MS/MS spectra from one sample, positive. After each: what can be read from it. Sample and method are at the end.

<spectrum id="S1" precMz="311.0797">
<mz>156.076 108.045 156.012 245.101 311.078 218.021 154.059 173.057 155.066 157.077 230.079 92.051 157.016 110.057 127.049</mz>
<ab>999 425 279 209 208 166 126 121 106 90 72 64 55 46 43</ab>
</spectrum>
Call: Likely Sulfadimethoxine, COc1cc(NS(=O)(=O)c2ccc(N)cc2)nc(OC)n1 (C12H14N4O4S, [M+H]+). Class: Benzene and substituted derivatives. (p = 0.78). Eluted at 4.7 min.
Possible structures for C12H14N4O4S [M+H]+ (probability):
- 78% Sulfadimethoxine, COc1cc(NS(=O)(=O)c2ccc(N)cc2)nc(OC)n1
- 9% sulphamoprine, COc1cc(OC)nc(NS(=O)(=O)c2ccc(N)cc2)n1
- 5% Sulfadoxine, COc1ncnc(NS(=O)(=O)c2ccc(N)cc2)c1OC
- 8% none of these
Fragment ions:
- 311.078: C12H15N4O4S+ precursor
- 245.101: C12H13N4O2+ (loss of H2O2S)
- 173.057: C6H9N2O4+ (loss of C6H6N2S)
- 156.076: C6H10N3O2+ (loss of C6H5NO2S)
- 156.012: C6H6NO2S+ (loss of C6H9N3O2)
- 154.059: C6H8N3O2+ (loss of C6H7NO2S)
- 127.049: C5H7N2O2+ (loss of C7H8N2O2S)
- 108.045: C6H6NO+

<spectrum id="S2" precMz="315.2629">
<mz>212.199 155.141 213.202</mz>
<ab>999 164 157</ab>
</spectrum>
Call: Tentatively 2-[3-(decanoylamino)propyl-dimethylazaniumyl]acetate, CCCCCCCCCC(=O)NCCC[N+](C)(C)CC(=O)[O-] (C17H34N2O3, [M+H]+). (p = 0.54). Eluted at 5.3 min.
Possible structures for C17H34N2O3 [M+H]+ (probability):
- 54% 2-[3-(decanoylamino)propyl-dimethylazaniumyl]acetate, CCCCCCCCCC(=O)NCCC[N+](C)(C)CC(=O)[O-]
- 46% none of these
Fragment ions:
- 212.199: C13H26NO+ (loss of C4H9NO2)
- 155.141: C10H19O+ (loss of C7H16N2O2)

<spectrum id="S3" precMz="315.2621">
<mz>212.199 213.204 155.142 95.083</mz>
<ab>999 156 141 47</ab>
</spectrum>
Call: Tentatively 2-[3-(decanoylamino)propyl-dimethylazaniumyl]acetate, CCCCCCCCCC(=O)NCCC[N+](C)(C)CC(=O)[O-] (C17H34N2O3, [M+H]+). (p = 0.54). Eluted at 5.4 min.
Possible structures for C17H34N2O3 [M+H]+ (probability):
- 54% 2-[3-(decanoylamino)propyl-dimethylazaniumyl]acetate, CCCCCCCCCC(=O)NCCC[N+](C)(C)CC(=O)[O-]
- 46% none of these
Fragment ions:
- 212.199: C13H26NO+ (loss of C4H9NO2)
- 155.142: C10H19O+ (loss of C7H16N2O2)

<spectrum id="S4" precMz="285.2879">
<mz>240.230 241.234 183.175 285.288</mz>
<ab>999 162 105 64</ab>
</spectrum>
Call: [M+H]+ of C17H36N2O; probably N-[3-(Dimethylamino)propyl]dodecanamide, CCCCCCCCCCCC(=O)NCCCN(C)C or a near isomer. Class: Fatty Acyls. (p = 0.90). Eluted at 6.1 min.
Possible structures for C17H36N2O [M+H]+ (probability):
- 90% N-[3-(Dimethylamino)propyl]dodecanamide, CCCCCCCCCCCC(=O)NCCCN(C)C
- 10% none of these
Fragment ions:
- 285.288: C17H37N2O+ precursor
- 240.230: C15H30NO+ (loss of C2H7N)
- 183.175: C12H23O+ (loss of C5H14N2)

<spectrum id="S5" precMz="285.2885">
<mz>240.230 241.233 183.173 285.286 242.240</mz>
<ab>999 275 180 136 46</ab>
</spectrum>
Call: [M+H]+ of C17H36N2O; probably N-[3-(Dimethylamino)propyl]dodecanamide, CCCCCCCCCCCC(=O)NCCCN(C)C or a near isomer. Class: Fatty Acyls. (p = 0.90). Eluted at 6.2 min.
Possible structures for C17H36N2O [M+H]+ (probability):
- 90% N-[3-(Dimethylamino)propyl]dodecanamide, CCCCCCCCCCCC(=O)NCCCN(C)C
- 10% none of these
Fragment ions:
- 240.230: C15H30NO+ (loss of C2H7N)
- 183.173: C12H23O+ (loss of C5H14N2)

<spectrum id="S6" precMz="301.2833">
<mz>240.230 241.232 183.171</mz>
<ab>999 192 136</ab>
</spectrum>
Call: Tentatively lauramidopropyl dimethylamine oxide, CCCCCCCCCCCC(=O)NCCC[N+](C)(C)[O-] or a related isomer (C17H36N2O2, [M+H]+). Class: Fatty Acyls. A better scan would help confirm this. (p = 0.68). Eluted at 6.2 min.
Possible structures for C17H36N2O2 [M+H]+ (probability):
- 68% lauramidopropyl dimethylamine oxide, CCCCCCCCCCCC(=O)NCCC[N+](C)(C)[O-]
- 32% none of these
Fragment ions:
- 240.230: C15H30NO+ (loss of C2H7NO)

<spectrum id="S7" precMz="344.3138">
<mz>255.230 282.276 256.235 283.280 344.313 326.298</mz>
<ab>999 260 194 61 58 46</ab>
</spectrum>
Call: Tentative composition C20H42NO3+. (p = 0.74). Eluted at 7.4 min.
Fragment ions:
- 344.313: C20H42NO3+ precursor
- 282.276: C18H36NO+ (loss of C2H6O2)
- 255.230: C16H31O2+ (loss of C4H11NO)

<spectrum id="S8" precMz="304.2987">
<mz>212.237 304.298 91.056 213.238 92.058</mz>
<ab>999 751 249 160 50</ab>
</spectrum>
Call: [M]+ of C21H38N; probably Benzododecinium, CCCCCCCCCCCC[N+](C)(C)Cc1ccccc1 or a near isomer. Class: Benzene and substituted derivatives. A better scan would help confirm this. (p = 0.90). Eluted at 7.6 min.
Possible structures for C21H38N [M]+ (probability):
- 90% Benzododecinium, CCCCCCCCCCCC[N+](C)(C)Cc1ccccc1
- 10% none of these
Fragment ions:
- 304.298: C21H38N+ precursor
- 212.237: C14H30N+ (loss of C7H8)

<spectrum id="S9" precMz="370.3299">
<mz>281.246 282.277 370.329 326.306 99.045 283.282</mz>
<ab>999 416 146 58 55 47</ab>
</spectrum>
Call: Ion C22H44NO3+, likely [M]+ of C22H44NO3; structure open. (p = 0.79). Eluted at 7.7 min.
Possible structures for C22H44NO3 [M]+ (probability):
- 19% CCCCCCC=CCCCCCCCC(=O)OCC[N+](C)(C)CCO (in silico)
- 81% none of these
Fragment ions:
- 370.329: C22H44NO3+ precursor
- 326.306: C20H40NO2+ (loss of C2H4O)
- 282.277: C18H36NO+ (loss of C4H8O2)
- 281.246: C18H33O2+ (loss of C4H11NO)
- 99.045: C5H7O2+

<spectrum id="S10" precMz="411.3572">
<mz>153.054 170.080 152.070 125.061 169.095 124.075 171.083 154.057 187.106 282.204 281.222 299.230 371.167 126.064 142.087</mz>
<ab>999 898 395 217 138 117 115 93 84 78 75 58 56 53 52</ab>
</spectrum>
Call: Tentative composition C24H47N2O3+. Another ion of the same compound would help confirm this. (p = 0.67). Eluted at 7.8 min.
Fragment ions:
- 299.230: C16H31N2O3+ (loss of C8H16)
- 282.204: C16H28NO3+ (loss of C8H19N)
- 281.222: C16H29N2O2+ (loss of C8H18O)
- 187.106: C8H15N2O3+
- 170.080: C8H12NO3+
- 153.054: C8H9O3+
- 152.070: C8H10NO2+
- 142.087: C7H12NO2+
- 125.061: C7H9O2+
- 124.075: C7H10NO+

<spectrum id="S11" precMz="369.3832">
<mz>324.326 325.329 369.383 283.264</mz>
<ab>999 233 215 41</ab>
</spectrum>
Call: [M+H]+ of C23H48N2O; probably Stearamidopropyl dimethylamine, CCCCCCCCCCCCCCCCCC(=O)NCCCN(C)C or a near isomer. Class: Fatty Acyls. (p = 0.80). Eluted at 8.5 min.
Possible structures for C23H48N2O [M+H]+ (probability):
- 80% Stearamidopropyl dimethylamine, CCCCCCCCCCCCCCCCCC(=O)NCCCN(C)C
- 20% none of these
Fragment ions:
- 369.383: C23H49N2O+ precursor
- 324.326: C21H42NO+ (loss of C2H7N)

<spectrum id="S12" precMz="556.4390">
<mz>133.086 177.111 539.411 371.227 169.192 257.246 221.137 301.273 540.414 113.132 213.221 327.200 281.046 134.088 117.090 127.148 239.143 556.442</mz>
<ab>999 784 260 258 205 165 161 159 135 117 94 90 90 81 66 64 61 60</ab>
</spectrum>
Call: Mass differences fit NH3 to 539.411. Low-mass fragments fit 127.148 C9H19+, 113.132 C8H17+. Formula candidates: C32H62NO4S+ (score 0.28, explains 88%). Eluted at 8.5 min.

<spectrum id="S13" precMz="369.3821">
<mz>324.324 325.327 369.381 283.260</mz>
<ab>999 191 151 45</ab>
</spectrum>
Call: [M+H]+ of C23H48N2O; probably Stearamidopropyl dimethylamine, CCCCCCCCCCCCCCCCCC(=O)NCCCN(C)C or a near isomer. Class: Fatty Acyls. (p = 0.80). Eluted at 8.5 min.
Possible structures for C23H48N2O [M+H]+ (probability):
- 80% Stearamidopropyl dimethylamine, CCCCCCCCCCCCCCCCCC(=O)NCCCN(C)C
- 20% none of these
Fragment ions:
- 369.381: C23H49N2O+ precursor
- 324.324: C21H42NO+ (loss of C2H7N)

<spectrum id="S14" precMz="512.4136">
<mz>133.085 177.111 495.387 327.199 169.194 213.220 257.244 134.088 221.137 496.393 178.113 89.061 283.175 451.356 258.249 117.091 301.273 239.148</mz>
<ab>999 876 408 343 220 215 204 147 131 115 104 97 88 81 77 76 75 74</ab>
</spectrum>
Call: Tentatively Dodecylheptaglycol, CCCCCCCCCCCCOCCOCCOCCOCCOCCOCCOCCO or a related isomer (C26H54O8, [M+NH4]+). Class: Organooxygen compounds. (p = 0.64). Eluted at 8.5 min.
Possible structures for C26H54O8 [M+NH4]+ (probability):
- 64% Dodecylheptaglycol, CCCCCCCCCCCCOCCOCCOCCOCCOCCOCCOCCO
- 36% none of these
Fragment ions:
- 495.387: C26H55O8+ (loss of NH3)
- 327.199: C14H31O8+ (loss of C12H27N)
- 283.175: C12H27O7+
- 239.148: C10H23O6+
- 221.137: C10H21O5+
- 213.220: C14H29O+
- 177.111: C8H17O4+
- 169.194: C12H25+
- 133.085: C6H13O3+
- 117.091: C6H13O2+
- 89.061: C4H9O2+

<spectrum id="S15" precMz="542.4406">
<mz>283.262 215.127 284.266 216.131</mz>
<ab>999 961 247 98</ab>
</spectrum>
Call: Tentative composition C31H60NO6+. (p = 0.67). Eluted at 8.7 min.
Possible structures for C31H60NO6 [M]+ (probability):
- 15% CCCCCCCCCCCCCCCC(=O)OCC[N+](C)(C)CCOC(=O)CCCCCCCC(=O)O (in silico)
- 85% none of these
Fragment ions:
- 283.262: C18H35O2+
- 215.127: C11H19O4+

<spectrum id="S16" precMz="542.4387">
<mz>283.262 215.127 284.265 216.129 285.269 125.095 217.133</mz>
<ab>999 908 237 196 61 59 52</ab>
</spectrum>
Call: Tentative composition C31H60NO6+. (p = 0.67). Eluted at 8.8 min.
Possible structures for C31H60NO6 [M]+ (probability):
- 15% CCCCCCCCCCCCCCCC(=O)OCC[N+](C)(C)CCOC(=O)CCCCCCCC(=O)O (in silico)
- 85% none of these
Fragment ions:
- 283.262: C18H35O2+
- 215.127: C11H19O4+
- 125.095: C8H13O+

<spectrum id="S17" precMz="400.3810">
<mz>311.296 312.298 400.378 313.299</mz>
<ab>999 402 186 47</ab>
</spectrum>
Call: Tentatively 2-hydroxyethyl-dimethyl-(2-octadecanoyloxyethyl)azanium, CCCCCCCCCCCCCCCCCC(=O)OCC[N+](C)(C)CCO or a related isomer (C24H50NO3, [M]+). (p = 0.59). Eluted at 8.9 min.
Possible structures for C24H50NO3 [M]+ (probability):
- 59% 2-hydroxyethyl-dimethyl-(2-octadecanoyloxyethyl)azanium, CCCCCCCCCCCCCCCCCC(=O)OCC[N+](C)(C)CCO
- 41% none of these
Fragment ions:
- 400.378: C24H50NO3+ precursor
- 311.296: C20H39O2+ (loss of C4H11NO)

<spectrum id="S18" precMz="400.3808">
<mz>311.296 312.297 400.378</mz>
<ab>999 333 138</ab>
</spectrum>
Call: Tentatively 2-hydroxyethyl-dimethyl-(2-octadecanoyloxyethyl)azanium, CCCCCCCCCCCCCCCCCC(=O)OCC[N+](C)(C)CCO or a related isomer (C24H50NO3, [M]+). (p = 0.59). Eluted at 8.9 min.
Possible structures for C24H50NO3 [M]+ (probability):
- 59% 2-hydroxyethyl-dimethyl-(2-octadecanoyloxyethyl)azanium, CCCCCCCCCCCCCCCCCC(=O)OCC[N+](C)(C)CCO
- 41% none of these
Fragment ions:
- 400.378: C24H50NO3+ precursor
- 311.296: C20H39O2+ (loss of C4H11NO)

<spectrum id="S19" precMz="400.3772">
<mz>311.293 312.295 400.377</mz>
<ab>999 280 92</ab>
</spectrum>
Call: Tentatively 2-hydroxyethyl-dimethyl-(2-octadecanoyloxyethyl)azanium, CCCCCCCCCCCCCCCCCC(=O)OCC[N+](C)(C)CCO or a related isomer (C24H50NO3, [M]+). (p = 0.59). Eluted at 9.0 min.
Possible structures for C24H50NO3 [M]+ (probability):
- 59% 2-hydroxyethyl-dimethyl-(2-octadecanoyloxyethyl)azanium, CCCCCCCCCCCCCCCCCC(=O)OCC[N+](C)(C)CCO
- 41% none of these
Fragment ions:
- 400.377: C24H50NO3+ precursor
- 311.293: C20H39O2+ (loss of C4H11NO)

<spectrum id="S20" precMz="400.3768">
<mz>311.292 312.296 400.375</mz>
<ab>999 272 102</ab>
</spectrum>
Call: Tentatively 2-hydroxyethyl-dimethyl-(2-octadecanoyloxyethyl)azanium, CCCCCCCCCCCCCCCCCC(=O)OCC[N+](C)(C)CCO or a related isomer (C24H50NO3, [M]+). (p = 0.59). Eluted at 9.1 min.
Possible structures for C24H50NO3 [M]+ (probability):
- 59% 2-hydroxyethyl-dimethyl-(2-octadecanoyloxyethyl)azanium, CCCCCCCCCCCCCCCCCC(=O)OCC[N+](C)(C)CCO
- 41% none of these
Fragment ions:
- 400.375: C24H50NO3+ precursor
- 311.292: C20H39O2+ (loss of C4H11NO)

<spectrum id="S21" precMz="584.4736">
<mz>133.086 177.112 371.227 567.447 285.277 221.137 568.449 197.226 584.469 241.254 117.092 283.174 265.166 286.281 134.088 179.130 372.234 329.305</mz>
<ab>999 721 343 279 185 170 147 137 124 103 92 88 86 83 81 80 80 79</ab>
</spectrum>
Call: Tentatively CCCCCCCCCCCCCCOCCOCCOCCOCCOCCOCCOCCOCCO or a related isomer (C30H62O9, [M+NH4]+). Class: Organooxygen compounds. (p = 0.52). Eluted at 9.4 min.
Possible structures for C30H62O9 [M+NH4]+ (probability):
- 52% CCCCCCCCCCCCCCOCCOCCOCCOCCOCCOCCOCCOCCO
- 48% none of these
Fragment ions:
- 584.469: C30H66NO9+ precursor
- 567.447: C30H63O9+ (loss of NH3)
- 371.227: C16H35O9+
- 285.277: C18H37O2+
- 283.174: C12H27O7+
- 265.166: C12H25O6+
- 241.254: C16H33O+
- 221.137: C10H21O5+
- 197.226: C14H29+
- 177.112: C8H17O4+
- 133.086: C6H13O3+
- 117.092: C6H13O2+

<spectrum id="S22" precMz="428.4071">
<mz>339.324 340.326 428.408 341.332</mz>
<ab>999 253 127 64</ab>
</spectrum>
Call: Ion C26H54NO3+, likely [M]+ of C26H54NO3; structure open. (p = 0.81). Eluted at 9.8 min.
Possible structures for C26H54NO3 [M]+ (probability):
- 17% CCCCCCCCCCCCCCCCCCCC(=O)OCC[N+](C)(C)CCO (in silico)
- 83% none of these
Fragment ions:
- 428.408: C26H54NO3+ precursor
- 339.324: C22H43O2+ (loss of C4H11NO)

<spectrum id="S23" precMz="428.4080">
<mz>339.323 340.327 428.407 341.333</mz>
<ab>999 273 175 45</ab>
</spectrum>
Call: Ion C26H54NO3+, likely [M]+ of C26H54NO3; structure open. (p = 0.81). Eluted at 9.8 min.
Possible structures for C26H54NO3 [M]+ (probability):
- 17% CCCCCCCCCCCCCCCCCCCC(=O)OCC[N+](C)(C)CCO (in silico)
- 83% none of these
Fragment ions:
- 428.407: C26H54NO3+ precursor
- 339.323: C22H43O2+ (loss of C4H11NO)

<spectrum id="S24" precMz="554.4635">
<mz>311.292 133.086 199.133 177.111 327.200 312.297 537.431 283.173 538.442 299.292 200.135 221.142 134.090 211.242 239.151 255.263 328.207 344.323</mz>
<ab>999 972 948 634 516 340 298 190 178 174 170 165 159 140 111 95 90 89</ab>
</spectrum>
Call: Ion C29H64NO8+, likely [M+NH4]+ of C29H60O8; structure open. Class: Organooxygen compounds. A better scan would help confirm this. (p = 0.91). Eluted at 9.9 min.
Possible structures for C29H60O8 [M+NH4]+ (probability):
- 49% CCCCCCCCCCCCCCCOCCOCCOCCOCCOCCOCCOCCO
- 51% none of these
Fragment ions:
- 537.431: C29H61O8+ (loss of NH3)
- 327.200: C14H31O8+
- 299.292: C19H39O2+
- 283.173: C12H27O7+
- 211.242: C15H31+
- 199.133: C11H19O3+

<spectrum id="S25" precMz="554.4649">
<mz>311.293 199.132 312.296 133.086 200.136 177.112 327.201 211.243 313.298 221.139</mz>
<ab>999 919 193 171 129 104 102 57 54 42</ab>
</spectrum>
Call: Ion formula C29H64NO8+; adduct and structure open. A better scan would help confirm this. Eluted at 10.0 min.

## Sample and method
Species named by the depositors: Homo sapiens
MS platform: maXis
Preparation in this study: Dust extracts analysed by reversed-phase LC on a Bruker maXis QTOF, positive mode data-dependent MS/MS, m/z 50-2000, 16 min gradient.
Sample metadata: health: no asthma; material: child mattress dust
Dataset: Mattress Dust
Accession: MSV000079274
